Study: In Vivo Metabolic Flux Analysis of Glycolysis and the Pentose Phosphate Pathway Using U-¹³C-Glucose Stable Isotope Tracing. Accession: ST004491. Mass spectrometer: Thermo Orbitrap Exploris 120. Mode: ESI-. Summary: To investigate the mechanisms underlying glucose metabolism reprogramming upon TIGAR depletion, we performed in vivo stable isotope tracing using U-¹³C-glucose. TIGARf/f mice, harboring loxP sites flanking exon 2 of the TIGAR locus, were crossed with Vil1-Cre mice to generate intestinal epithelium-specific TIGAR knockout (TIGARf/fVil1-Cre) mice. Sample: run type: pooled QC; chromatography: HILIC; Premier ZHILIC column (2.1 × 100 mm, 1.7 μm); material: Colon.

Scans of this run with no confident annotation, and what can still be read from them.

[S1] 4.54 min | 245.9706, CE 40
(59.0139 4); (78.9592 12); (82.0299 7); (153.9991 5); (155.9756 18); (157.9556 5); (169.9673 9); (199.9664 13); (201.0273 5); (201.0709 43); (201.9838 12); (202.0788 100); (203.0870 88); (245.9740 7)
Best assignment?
Neutral losses: CH2O2 to 199.9664. No formula scored well. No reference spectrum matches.

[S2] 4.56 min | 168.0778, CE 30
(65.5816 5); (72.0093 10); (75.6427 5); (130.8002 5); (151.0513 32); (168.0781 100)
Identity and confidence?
Ion C7H10N3O2-, likely [M-H]- of C7H11N3O2; structure open. Likely class: Carboxylic acids and derivatives. This scan alone may not settle the call. (p = 0.93).
Possible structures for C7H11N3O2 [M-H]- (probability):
1-Methyl-L-histidine, Cn1cnc(CC(N)C(=O)O)c1 (0.48)
3-methylhistidine, Cn1cncc1CC(N)C(=O)O (0.37)
not listed (0.15)
Annotated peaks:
m/z 72.0093 C2H2NO2-
m/z 151.0513 C7H7N2O2-
m/z 168.0781 C7H10N3O2- precursor

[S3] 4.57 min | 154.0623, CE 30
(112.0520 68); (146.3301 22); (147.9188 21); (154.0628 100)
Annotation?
The ion is C6H8N3O2-. This scan alone may not settle the call. (p = 0.95).
Annotated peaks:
m/z 112.0520 C4H6N3O-
m/z 154.0628 C6H8N3O2- precursor

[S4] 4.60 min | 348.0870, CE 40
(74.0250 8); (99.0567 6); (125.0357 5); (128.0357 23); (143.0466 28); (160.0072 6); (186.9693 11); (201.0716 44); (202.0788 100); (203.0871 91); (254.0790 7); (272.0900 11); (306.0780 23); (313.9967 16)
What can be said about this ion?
Small ions: 143.0466 C5H7N2O3-, 128.0357 C5H6NO3-, 125.0357 C5H5N2O2-, 99.0567 C4H7N2O-, 74.0250 C2H4NO2-. No formula scored well. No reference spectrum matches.

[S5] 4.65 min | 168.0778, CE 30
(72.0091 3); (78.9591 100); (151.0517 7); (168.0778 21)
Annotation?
The ion is C7H10N3O2-. This scan alone may not settle the call. Some main peaks are unassigned, so the spectrum may be mixed. The spectrum may be mixed.

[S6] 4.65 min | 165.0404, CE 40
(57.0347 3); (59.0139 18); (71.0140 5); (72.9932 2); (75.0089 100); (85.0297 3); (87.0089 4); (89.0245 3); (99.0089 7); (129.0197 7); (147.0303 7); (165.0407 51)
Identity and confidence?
[M-H]- of C5H10O6, probably Xylonic acid, O=C(O)C(O)C(O)C(O)CO. Likely class: Organooxygen compounds. (p = 0.78).
Possible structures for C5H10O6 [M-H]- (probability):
Xylonic acid, O=C(O)C(O)C(O)C(O)CO (0.78)
not listed (0.22)
Annotated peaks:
m/z 59.0139 C2H3O2- acetate or sugar cross-ring ion
m/z 71.0140 C3H3O2-
m/z 75.0089 C2H3O3-
m/z 99.0089 C4H3O3-
m/z 129.0197 C5H5O4-
m/z 147.0303 C5H7O5-
m/z 165.0407 C5H9O6- precursor

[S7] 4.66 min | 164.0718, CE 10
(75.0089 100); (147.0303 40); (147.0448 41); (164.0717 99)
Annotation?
Ion C9H10NO2-, likely [M-H]- of C9H11NO2; structure open.

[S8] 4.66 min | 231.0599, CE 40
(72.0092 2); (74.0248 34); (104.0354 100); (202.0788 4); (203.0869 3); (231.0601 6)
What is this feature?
Small ions: 104.0354 C3H6NO3-, 74.0248 C2H4NO2-. Commonly read as 74.0248 (glycinate), though other structures fit. No formula scored well. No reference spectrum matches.

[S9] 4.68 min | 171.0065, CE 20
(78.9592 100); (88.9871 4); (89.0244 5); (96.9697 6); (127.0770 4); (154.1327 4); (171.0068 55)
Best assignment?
Ion formula probably C3H8O6P-. This scan alone may not settle the call. (p = 0.90).
Annotated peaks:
m/z 78.9592 O3P-
m/z 89.0244 C3H5O3-
m/z 96.9697 H2O4P-
m/z 171.0068 C3H8O6P- precursor

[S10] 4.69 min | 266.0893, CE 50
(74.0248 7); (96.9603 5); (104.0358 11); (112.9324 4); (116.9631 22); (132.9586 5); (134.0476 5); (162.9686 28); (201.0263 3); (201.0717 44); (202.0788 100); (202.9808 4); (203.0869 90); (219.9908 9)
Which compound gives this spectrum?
Ion formula probably C10H12N5O4-. Some main peaks are unassigned, so the spectrum may be mixed. The spectrum may be mixed.

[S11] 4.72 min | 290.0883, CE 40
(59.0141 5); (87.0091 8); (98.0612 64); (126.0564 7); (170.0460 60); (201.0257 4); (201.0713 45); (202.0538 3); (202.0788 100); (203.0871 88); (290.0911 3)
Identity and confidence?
Ion formula probably C11H16NO8-. Some main peaks are unassigned, so the spectrum may be mixed.

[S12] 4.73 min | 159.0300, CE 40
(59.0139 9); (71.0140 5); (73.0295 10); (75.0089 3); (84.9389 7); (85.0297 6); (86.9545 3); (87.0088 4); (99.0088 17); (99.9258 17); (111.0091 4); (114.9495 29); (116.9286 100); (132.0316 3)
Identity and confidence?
The ion is C6H7O5-. Some main peaks are unassigned, so the spectrum may be mixed.

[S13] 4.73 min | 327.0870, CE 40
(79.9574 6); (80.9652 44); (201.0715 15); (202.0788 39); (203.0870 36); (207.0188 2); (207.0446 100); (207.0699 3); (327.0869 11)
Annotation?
Ranked ion formulas (unconfirmed): C10H19N2O8S- (66% of fragment height). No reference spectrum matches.

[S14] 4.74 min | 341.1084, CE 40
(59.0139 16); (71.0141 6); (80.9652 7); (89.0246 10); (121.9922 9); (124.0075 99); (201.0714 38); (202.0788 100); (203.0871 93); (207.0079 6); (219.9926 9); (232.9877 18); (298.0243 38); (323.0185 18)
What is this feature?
Small ions: 89.0246 C3H5O3-, 71.0141 C3H3O2-, 59.0139 C2H3O2-. No formula scored well. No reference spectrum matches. The spectrum may be mixed.

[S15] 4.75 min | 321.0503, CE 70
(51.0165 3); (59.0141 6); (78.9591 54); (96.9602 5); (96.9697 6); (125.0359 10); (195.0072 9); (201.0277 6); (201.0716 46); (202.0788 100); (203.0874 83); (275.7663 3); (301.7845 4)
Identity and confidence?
Small ions: 125.0359 C5H5N2O2-, 59.0141 C2H3O2-. No formula scored well. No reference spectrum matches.
